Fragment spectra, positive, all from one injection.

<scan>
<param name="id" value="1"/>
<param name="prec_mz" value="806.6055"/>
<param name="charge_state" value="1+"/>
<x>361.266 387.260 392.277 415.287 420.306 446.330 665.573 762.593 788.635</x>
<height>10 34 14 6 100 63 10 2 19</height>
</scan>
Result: Composition C47H85NO7P+; not identified further. This scan alone may not settle the call. Observed at 23.2 min.

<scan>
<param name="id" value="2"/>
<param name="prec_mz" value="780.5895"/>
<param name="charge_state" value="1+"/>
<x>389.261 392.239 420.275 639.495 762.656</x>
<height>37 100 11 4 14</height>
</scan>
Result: Composition C45H83NO7P+; not identified further. This scan alone may not settle the call. Observed at 22.9 min.

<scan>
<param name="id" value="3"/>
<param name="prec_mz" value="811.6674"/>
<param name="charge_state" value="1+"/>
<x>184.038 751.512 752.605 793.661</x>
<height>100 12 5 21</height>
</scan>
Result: Tentative composition C47H92N2O6P+. Observed at 22.5 min.

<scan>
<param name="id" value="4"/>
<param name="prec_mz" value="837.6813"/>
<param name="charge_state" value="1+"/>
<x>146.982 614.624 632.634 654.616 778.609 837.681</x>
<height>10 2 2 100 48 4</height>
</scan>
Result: Probably SM 42:1;O2, C47H95N2O6P, as [M+Na]+. Observed at 24.1 min.
Annotated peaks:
- 146.982 = C2H5NaO4P+
- 778.609 = C44H86NNaO6P+
- 837.681 = C47H95N2NaO6P+ precursor

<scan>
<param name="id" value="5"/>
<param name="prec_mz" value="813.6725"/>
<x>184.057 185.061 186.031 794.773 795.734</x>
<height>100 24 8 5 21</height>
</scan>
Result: Tentative composition C47H92N2O6P+. What was isolated is the M+2 isotope of that ion. Observed at 22.4 min.

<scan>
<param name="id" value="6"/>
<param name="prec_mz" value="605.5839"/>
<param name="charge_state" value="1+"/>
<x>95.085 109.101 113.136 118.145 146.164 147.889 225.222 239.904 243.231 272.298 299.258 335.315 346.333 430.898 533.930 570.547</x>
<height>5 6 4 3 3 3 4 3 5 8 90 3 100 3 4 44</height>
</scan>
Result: Mass differences fit H2O + NH3 to 570.547. By mass alone: 109.101 C8H13+. Observed at 22.7 min.

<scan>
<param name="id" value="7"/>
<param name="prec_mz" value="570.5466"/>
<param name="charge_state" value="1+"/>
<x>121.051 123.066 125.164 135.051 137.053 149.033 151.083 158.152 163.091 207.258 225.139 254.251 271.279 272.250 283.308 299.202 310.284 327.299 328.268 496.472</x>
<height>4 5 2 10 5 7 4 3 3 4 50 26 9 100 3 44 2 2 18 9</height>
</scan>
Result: Tentative composition C35H72NO4+. This scan alone may not settle the call. Observed at 22.7 min.

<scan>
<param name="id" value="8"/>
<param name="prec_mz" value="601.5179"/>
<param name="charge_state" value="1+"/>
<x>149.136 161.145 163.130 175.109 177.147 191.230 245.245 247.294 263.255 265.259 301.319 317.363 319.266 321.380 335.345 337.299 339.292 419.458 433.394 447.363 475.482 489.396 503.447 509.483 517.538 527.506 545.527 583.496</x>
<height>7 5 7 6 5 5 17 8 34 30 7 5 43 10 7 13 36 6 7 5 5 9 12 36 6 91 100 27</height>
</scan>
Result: Tentative composition C39H69O4+. Observed at 22.5 min.

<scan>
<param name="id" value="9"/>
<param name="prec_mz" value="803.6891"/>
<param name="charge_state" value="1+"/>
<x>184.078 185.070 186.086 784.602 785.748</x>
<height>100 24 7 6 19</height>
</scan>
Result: Tentative composition C46H94N2O6P+. What was isolated is the M+2 isotope of that ion. Observed at 23.8 min.

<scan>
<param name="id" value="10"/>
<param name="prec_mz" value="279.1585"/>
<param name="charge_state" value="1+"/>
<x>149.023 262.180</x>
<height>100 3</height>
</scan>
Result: C16H23O4+; most likely C16H22O4 as [M+H]+. No structure assigned. Class: Benzene and substituted derivatives. Observed at 23.9 min.
Annotated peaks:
- 149.023 = C8H5O3+
Ranked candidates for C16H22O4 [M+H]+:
- Dibutyl phthalate, CCCCOC(=O)c1ccccc1C(=O)OCCCC 27%
- Diisobutyl phthalate, CC(C)COC(=O)c1ccccc1C(=O)OCC(C)C 8%
- Octyl hydrogen phthalate, CCCCCCCCOC(=O)c1ccccc1C(=O)O 7%
- none of these 58%

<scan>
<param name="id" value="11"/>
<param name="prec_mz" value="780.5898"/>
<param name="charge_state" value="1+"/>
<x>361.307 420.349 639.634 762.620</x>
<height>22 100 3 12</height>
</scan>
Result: Tentative composition C45H83NO7P+. This scan alone may not settle the call. Observed at 23.1 min.

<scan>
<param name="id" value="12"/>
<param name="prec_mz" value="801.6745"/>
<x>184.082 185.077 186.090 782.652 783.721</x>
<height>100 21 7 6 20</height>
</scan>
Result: Tentative composition C46H92N2O6P+. What was isolated is the M+2 isotope of that ion. Observed at 22.7 min.

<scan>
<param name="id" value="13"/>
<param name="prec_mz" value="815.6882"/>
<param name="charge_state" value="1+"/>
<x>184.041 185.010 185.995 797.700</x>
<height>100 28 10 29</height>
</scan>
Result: Tentative composition C47H94N2O6P+. What was isolated is the M+2 isotope of that ion. Observed at 23.5 min.

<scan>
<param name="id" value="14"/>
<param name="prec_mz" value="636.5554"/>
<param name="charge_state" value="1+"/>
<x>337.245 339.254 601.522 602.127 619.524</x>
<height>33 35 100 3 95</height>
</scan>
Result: Tentative composition C39H74NO5+. Observed at 22.7 min.

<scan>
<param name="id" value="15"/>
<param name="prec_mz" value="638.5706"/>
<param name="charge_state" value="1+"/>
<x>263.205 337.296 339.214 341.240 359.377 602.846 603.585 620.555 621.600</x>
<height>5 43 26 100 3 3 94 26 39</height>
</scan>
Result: Composition C39H76NO5+; not identified further. This scan alone may not settle the call. Much of the strong signal is not assigned to this ion. Observed at 23.6 min.

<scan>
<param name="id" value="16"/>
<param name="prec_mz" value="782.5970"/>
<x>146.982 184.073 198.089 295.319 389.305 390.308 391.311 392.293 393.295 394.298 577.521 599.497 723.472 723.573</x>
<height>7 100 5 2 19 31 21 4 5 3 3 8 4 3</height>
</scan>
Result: Tentative composition C45H83NO7P+. What was isolated is the M+2 isotope of that ion. Observed at 22.8 min.

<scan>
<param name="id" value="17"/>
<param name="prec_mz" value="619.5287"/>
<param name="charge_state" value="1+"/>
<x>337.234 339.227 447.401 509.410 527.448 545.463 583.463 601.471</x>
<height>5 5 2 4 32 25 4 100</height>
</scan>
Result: Tentative composition C39H71O5+. Another ion of the same compound would help confirm this. Much of the strong signal is not assigned to this ion. Observed at 22.5 min.

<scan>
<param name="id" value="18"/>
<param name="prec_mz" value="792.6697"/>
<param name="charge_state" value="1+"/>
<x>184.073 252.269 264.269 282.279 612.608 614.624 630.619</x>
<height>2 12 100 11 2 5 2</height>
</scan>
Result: Probably HexCer 42:2;O2, C48H91NO8, as [M+H-H2O]+. Observed at 23.5 min.
Annotated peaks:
- 252.269 = C17H34N+
- 264.269 = C18H34N+
- 282.279 = C18H36NO+
- 614.624 = C42H80NO+

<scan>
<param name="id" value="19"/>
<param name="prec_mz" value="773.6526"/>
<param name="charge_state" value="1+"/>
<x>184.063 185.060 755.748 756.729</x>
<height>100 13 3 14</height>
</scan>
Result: Tentative composition C44H90N2O6P+. Observed at 22.9 min.

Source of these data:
Organism: Homo sapiens
Acquired on: LTQ Velos ETD
Study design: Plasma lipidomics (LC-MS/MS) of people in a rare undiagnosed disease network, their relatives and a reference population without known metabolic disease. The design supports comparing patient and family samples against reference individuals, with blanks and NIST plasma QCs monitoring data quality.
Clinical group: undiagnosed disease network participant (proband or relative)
Method: LC-MS/MS lipidomics positive mode
Material: blood plasma
Project: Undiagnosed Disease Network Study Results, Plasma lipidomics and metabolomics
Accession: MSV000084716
